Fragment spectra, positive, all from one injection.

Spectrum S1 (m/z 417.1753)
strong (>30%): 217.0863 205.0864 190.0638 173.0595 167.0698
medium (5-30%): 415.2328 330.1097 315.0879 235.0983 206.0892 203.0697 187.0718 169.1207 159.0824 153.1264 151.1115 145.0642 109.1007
Ion formula probably C19H29O10+. A better scan would help confirm this. Confidence 0.76. It comes off at 243 s.
Peak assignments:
  330.1097 C18H18O6+•
  217.0863 C13H13O3+
  205.0864 C12H13O3+
  203.0697 C12H11O3+
  173.0595 C11H9O2+
  167.0698 C9H11O3+
  153.1264 C10H17O+
  151.1115 C10H15O+
  145.0642 C10H9O+
  109.1007 C8H13+

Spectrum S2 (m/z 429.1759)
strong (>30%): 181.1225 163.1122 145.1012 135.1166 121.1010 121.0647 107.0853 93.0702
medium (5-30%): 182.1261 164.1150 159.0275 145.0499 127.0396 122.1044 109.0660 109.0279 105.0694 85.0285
Likely formula C20H28O10 ([M+H]+, ion C20H29O10+). Confidence 0.87. It comes off at 268 s.
Peak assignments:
  181.1225 C11H17O2+
  163.1122 C11H15O+
  145.1012 C11H13+
  145.0499 C6H9O4+
  135.1166 C10H15+
  127.0396 C6H7O3+
  121.1010 C9H13+
  121.0647 C8H9O+
  109.0279 C6H5O2+
  107.0853 C8H11+
  105.0694 C8H9+
  93.0702 C7H9+
  85.0285 C4H5O2+

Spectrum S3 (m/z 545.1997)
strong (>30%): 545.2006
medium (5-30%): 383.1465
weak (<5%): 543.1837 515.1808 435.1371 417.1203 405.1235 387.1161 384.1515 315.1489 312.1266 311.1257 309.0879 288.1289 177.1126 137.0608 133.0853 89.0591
Ion formula probably C26H34NaO11+. A better scan would help confirm this. It comes off at 229 s.

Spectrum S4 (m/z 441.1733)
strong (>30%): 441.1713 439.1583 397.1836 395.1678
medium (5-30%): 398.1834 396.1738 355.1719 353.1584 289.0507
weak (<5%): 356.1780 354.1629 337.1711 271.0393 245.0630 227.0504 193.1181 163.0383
Likely formula C19H30O10 ([M+Na]+, ion C19H30NaO10+). Confidence 0.97. It comes off at 240 s.
Peak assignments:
  441.1713 precursor
  397.1836 C18H30NaO8+ (loss of CO2)
  395.1678 C18H28NaO8+ (loss of CH2O2)
  355.1719 C16H28NaO7+ (loss of C3H2O3)

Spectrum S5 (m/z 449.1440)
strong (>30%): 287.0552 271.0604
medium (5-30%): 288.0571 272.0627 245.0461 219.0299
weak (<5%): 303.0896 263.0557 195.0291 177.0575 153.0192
Likely formula C22H24O10 ([M+H]+, ion C22H25O10+). Confidence 0.72. It comes off at 246 s.
Peak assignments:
  287.0552 C15H11O6+ (loss of C7H14O4)
  271.0604 C15H11O5+ (loss of C7H14O5)
  263.0557 C13H11O6+ (loss of C9H14O4)
  195.0291 C9H7O5+

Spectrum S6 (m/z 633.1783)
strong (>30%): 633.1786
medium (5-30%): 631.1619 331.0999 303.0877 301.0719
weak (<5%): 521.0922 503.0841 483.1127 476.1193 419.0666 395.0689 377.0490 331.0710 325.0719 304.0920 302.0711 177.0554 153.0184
Composition C28H34NaO15+; not identified further. It comes off at 246 s.

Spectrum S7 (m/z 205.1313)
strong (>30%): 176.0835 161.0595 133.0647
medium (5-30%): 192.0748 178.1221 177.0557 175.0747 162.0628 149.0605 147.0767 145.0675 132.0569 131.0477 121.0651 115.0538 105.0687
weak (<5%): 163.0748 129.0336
Ion formula probably C10H18N2NaO+. The call may need more than this one scan. Much of the strong signal is not assigned to this ion. It comes off at 249 s.

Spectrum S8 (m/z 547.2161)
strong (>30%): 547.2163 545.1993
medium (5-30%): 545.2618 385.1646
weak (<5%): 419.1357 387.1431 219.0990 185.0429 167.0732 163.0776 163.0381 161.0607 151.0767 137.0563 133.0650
Likely formula C26H36O11 ([M+Na]+, ion C26H36NaO11+). It comes off at 221 s.

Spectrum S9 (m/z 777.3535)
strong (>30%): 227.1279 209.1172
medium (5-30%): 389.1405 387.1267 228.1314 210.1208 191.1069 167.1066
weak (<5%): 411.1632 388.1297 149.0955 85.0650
Ion formula probably C36H57O18+. Confidence 0.73. It comes off at 193 s.
Peak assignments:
  227.1279 C12H19O4+
  209.1172 C12H17O3+
  191.1069 C12H15O2+
  167.1066 C10H15O2+
  149.0955 C10H13O+
Structure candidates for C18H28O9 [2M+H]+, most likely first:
  0.30 12:4+3O fatty acyl hexoside, O=C(O)CC1CCC(=O)C1CC=CCCOC1OC(CO)C(O)C(O)C1O
  0.08 CC=CC(CC1C(=O)CCC1CC(=O)O)OC1OC(CO)C(O)C(O)C1O
  0.62 something else

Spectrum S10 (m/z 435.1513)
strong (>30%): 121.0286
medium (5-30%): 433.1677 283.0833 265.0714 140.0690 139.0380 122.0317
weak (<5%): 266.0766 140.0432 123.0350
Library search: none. Candidate ion formulas, none certain: C19H23N4O8+ (score 0.64, explains 83%). Top candidate: [M+H]+ of C19H22N4O8. Under C19H23N4O8+: peaks explained: 283.0833 C14H11N4O3+, 265.0714 C13H13O6+, 121.0286 C7H5O2+. It comes off at 69 s.

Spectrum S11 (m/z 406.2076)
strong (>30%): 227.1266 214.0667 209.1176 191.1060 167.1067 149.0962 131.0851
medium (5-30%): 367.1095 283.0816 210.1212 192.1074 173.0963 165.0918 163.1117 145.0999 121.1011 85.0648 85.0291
[M+NH4]+ of C18H28O9; a weak lead is 12:4+3O fatty acyl hexoside, O=C(O)CC1CCC(=O)C1CC=CCCOC1OC(CO)C(O)C(O)C1O or something close to it. Likely class: Fatty Acyls. Confidence 0.70. It comes off at 190 s.
Peak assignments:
  209.1176 C12H17O3+ (loss of C6H15NO6)
  191.1060 C12H15O2+
  173.0963 C12H13O+
  167.1067 C10H15O2+
  165.0918 C10H13O2+
  163.1117 C11H15O+
  149.0962 C10H13O+
  131.0851 C10H11+
  121.1011 C9H13+
  85.0648 C5H9O+
  85.0291 C4H5O2+
Structure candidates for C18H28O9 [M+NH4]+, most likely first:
  0.33 12:4+3O fatty acyl hexoside, O=C(O)CC1CCC(=O)C1CC=CCCOC1OC(CO)C(O)C(O)C1O
  0.09 beta-Glucopyranosyl-11-hydroxyjasmonic acid, CC(C=CCC1C(=O)CCC1CC(=O)O)OC1OC(CO)C(O)C(O)C1O
  0.06 O=C(O)CC1CCC(=O)C1CC=CCCOC1C(CO)OC(O)C(O)C1O
  0.03 CC(C=CCC1C(=O)CCC1CC(=O)O)OC1(O)C(CO)OCC(O)C1O
  0.49 something else

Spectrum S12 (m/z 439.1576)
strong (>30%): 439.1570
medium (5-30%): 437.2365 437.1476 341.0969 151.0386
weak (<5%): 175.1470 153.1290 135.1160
Ion formula probably C19H28NaO10+. Another ion of the same compound would help confirm this. It comes off at 213 s.

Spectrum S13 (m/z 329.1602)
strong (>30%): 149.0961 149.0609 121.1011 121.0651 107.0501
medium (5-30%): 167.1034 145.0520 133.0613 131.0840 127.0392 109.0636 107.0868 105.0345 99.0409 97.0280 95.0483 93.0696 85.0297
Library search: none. No formula scored well. Precursor loses C6H12O6 to 149.0961. Small ions: 149.0961 C10H13O+, 127.0392 C6H7O3+, 121.1011 C9H13+, 121.0651 C8H9O+, 93.0696 C7H9+. It comes off at 183 s.

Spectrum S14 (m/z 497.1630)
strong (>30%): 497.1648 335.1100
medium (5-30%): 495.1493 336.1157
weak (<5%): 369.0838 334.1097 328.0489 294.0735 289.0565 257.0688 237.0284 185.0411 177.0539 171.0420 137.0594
[M+Na]+ of C21H30O12; a weak lead is 4-Allyl-o-phenylenebis(beta-D-glucopyranoside), C=CCc1ccc(OC2OC(CO)C(O)C(O)C2O)c(OC2OC(CO)C(O)C(O)C2O)c1 or something close to it. Confidence 0.59. It comes off at 208 s.
Peak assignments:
  497.1648 precursor
  335.1100 C15H20NaO7+ (loss of C6H10O5)
  171.0420 C9H8NaO2+
Structure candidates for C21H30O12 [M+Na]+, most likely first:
  0.59 4-Allyl-o-phenylenebis(beta-D-glucopyranoside), C=CCc1ccc(OC2OC(CO)C(O)C(O)C2O)c(OC2OC(CO)C(O)C(O)C2O)c1
  0.05 C=Cc1cc(OC2OC(CO)C(O)C(O)C2O)c(OC2OC(CO)C(O)C(O)C2O)cc1C
  0.36 something else

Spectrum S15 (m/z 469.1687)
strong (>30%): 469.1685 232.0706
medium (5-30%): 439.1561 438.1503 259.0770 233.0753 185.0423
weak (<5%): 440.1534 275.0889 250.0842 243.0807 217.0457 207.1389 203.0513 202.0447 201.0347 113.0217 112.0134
[M+Na]+ of C20H30O11; a weak lead is COc1cc(C=CCO)cc(OC)c1OC(CO)COC1OC(CO)C(O)C(O)C1O or something close to it. Likely class: Organooxygen compounds. Confidence 0.63. It comes off at 198 s.
Peak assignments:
  469.1685 precursor
  439.1561 C19H28NaO10+ (loss of CH2O)
  438.1503 C19H27NaO10+•
  275.0889 C13H16NaO5+ (loss of C7H14O6)
  243.0807 C18H11O+
  232.0706 C11H13NaO4+•
  185.0423 C6H10NaO5+
  113.0217 C3H6NaO3+
Structure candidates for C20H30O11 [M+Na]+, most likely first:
  0.63 COc1cc(C=CCO)cc(OC)c1OC(CO)COC1OC(CO)C(O)C(O)C1O
  0.37 something else

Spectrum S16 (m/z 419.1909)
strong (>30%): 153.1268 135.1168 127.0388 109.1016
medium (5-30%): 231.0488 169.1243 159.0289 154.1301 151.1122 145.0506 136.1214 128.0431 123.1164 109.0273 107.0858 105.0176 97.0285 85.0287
Likely formula C19H30O10 ([M+H]+, ion C19H31O10+). Confidence 0.72. It comes off at 233 s.
Peak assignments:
  159.0289 C6H7O5+
  153.1268 C10H17O+
  151.1122 C10H15O+
  135.1168 C10H15+
  127.0388 C6H7O3+
  123.1164 C9H15+
  109.1016 C8H13+
  107.0858 C8H11+
  105.0176 C3H5O4+
  97.0285 C5H5O2+
  85.0287 C4H5O2+
Structure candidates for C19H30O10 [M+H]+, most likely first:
  0.13 CC(C)C1=CC(OC2OC(COC(=O)CC(=O)O)C(O)C(O)C2O)C(C)(O)CC1
  0.05 CC(C)C1=C(OC2OC(COC(=O)CC(=O)O)C(O)C(O)C2O)CC(C)(O)CC1
  0.82 something else

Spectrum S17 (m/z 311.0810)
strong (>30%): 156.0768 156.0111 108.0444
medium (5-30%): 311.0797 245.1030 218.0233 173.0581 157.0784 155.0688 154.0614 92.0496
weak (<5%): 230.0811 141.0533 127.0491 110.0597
[M+H]+ of C12H14N4O4S, probably Sulfadimethoxine, COc1cc(NS(=O)(=O)c2ccc(N)cc2)nc(OC)n1. Likely class: Benzene and substituted derivatives. Confidence 0.79. It comes off at 263 s.
Peak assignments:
  311.0797 precursor
  245.1030 C12H13N4O2+ (loss of H2O2S)
  218.0233 C6H8N3O4S+ (piece *S(=O)(=O)Nc1cc(OC)nc(OC)n1)
  156.0768 C6H10N3O2+ (piece *Nc1cc(OC)nc(OC)n1)
  156.0111 C6H6NO2S+ (piece *S(=O)(=O)c1ccc(N)cc1)
  154.0614 C6H8N3O2+ (piece *Nc1cc(OC)nc(OC)n1)
  108.0444 C6H6NO+
  92.0496 C6H6N+ (piece *c1ccc(N)cc1)
Structure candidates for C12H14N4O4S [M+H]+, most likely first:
  0.79 Sulfadimethoxine, COc1cc(NS(=O)(=O)c2ccc(N)cc2)nc(OC)n1
  0.09 sulphamoprine, COc1cc(OC)nc(NS(=O)(=O)c2ccc(N)cc2)n1
  0.05 Sulfadoxine, COc1ncnc(NS(=O)(=O)c2ccc(N)cc2)c1OC
  0.07 something else

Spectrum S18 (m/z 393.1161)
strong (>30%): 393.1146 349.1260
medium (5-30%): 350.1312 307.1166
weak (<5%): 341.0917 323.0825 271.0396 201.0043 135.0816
Ion formula probably C17H22NaO9+. A better scan would help confirm this. Confidence 0.75. It comes off at 239 s.
Peak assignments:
  393.1146 precursor
  349.1260 C16H22NaO7+ (loss of CO2)
  307.1166 C16H19O6+ (loss of CH3NaO3)

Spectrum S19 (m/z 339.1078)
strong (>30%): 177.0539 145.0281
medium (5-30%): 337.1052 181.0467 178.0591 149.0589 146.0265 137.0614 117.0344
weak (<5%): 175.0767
Composition C16H19O8+; not identified further. A better scan would help confirm this. Confidence 0.95. It comes off at 209 s.
Peak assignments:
  177.0539 C10H9O3+ (loss of C6H10O5)
  149.0589 C9H9O2+ (loss of C7H10O6)
  145.0281 C9H5O2+ (loss of C7H14O6)
  117.0344 C8H5O+

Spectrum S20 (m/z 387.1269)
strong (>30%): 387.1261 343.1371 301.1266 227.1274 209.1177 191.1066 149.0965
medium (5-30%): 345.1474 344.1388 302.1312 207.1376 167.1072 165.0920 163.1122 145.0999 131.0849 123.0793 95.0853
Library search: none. Candidate ion formulas, none certain: C21H23O5S+ (score 0.17, explains 73%). Precursor loses CO2 to 343.1371, C3H2O3 to 301.1266. Small ions: 167.1072 C10H15O2+, 163.1122 C11H15O+, 149.0965 C10H13O+, 95.0853 C7H11+. It comes off at 192 s.

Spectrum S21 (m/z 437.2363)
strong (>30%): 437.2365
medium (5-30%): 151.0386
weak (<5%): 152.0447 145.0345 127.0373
[M+Na]+ of C18H38O10, probably Nonaethylene glycol, OCCOCCOCCOCCOCCOCCOCCOCCOCCO. Another ion of the same compound would help confirm this. Confidence 0.76. It comes off at 211 s.
Peak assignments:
  437.2365 precursor
  151.0386 C8H7O3+
  127.0373 C4H8NaO3+

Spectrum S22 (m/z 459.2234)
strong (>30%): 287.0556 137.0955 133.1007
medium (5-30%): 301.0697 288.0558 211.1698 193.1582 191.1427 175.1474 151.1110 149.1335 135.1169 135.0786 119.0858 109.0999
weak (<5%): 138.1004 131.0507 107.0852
Likely formula C22H34O10 ([M+H]+, ion C22H35O10+). It comes off at 260 s.

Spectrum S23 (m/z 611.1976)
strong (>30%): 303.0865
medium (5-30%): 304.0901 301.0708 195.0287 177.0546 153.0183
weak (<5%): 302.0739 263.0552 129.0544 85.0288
[M+H]+ of C28H34O15; a weak lead is Hesperidin, COc1ccc(C2CC(=O)c3c(O)cc(OC4OC(COC5OC(C)C(O)C(O)C5O)C(O)C(O)C4O)cc3O2)cc1O or something close to it. Likely class: Flavonoids. Confidence 0.52. It comes off at 245 s.
Peak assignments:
  303.0865 C16H15O6+
  301.0708 C16H13O6+
  263.0552 C13H11O6+
  195.0287 C9H7O5+
  177.0546 C10H9O3+
  153.0183 C7H5O4+
  129.0544 C6H9O3+
  85.0288 C4H5O2+
Structure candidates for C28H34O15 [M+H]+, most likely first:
  0.52 Hesperidin, COc1ccc(C2CC(=O)c3c(O)cc(OC4OC(COC5OC(C)C(O)C(O)C5O)C(O)C(O)C4O)cc3O2)cc1O
  0.15 Neohesperidin, COc1ccc(C2CC(=O)c3c(O)cc(OC4OC(CO)C(O)C(O)C4OC4OC(C)C(O)C(O)C4O)cc3O2)cc1O
  0.33 something else

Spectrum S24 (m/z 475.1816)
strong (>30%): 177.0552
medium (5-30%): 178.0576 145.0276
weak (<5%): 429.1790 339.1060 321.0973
Likely formula C21H30O12 ([M+H]+, ion C21H31O12+). Another ion of the same compound would help confirm this. Confidence 0.80. It comes off at 210 s.
Peak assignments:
  177.0552 C10H9O3+
  145.0276 C9H5O2+

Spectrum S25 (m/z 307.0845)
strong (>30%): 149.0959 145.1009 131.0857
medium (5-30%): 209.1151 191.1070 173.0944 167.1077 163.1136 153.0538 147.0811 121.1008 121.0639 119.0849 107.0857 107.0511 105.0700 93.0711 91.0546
Ion formula probably C12H19O7S+. Confidence 0.55. It comes off at 155 s.
Peak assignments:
  167.1077 C10H15O2+ (loss of C2H4O5S)
  153.0538 C8H9O3+ (loss of C4H10O4S)
  149.0959 C10H13O+ (loss of C2H6O6S)
  147.0811 C10H11O+ (loss of C2H8O6S)
  145.1009 C11H13+ (loss of CH6O7S)
  131.0857 C10H11+ (loss of C2H8O7S)
  121.1008 C9H13+ (loss of C3H6O7S)
  121.0639 C8H9O+ (loss of C4H10O6S)
  119.0849 C9H11+ (loss of C3H8O7S)
  107.0857 C8H11+ (loss of C4H8O7S)
  105.0700 C8H9+
  91.0546 C7H7+
Structure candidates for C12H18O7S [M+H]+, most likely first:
  0.23 Sulfo jasmonate, O=C(O)CC1CCC(=O)C1CC=CCCOS(=O)(=O)O
  0.06 CC(C=CCC1C(=O)CCC1CC(=O)O)OS(=O)(=O)O
  0.71 something else

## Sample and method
Source given for the study: food metagenome
Mass spectrometer: maXis
Extract: ethanol
Material: food and beverage
Method: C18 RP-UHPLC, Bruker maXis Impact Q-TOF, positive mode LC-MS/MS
Study: Global Foodomics dataset 3500
Tags: food
Accession: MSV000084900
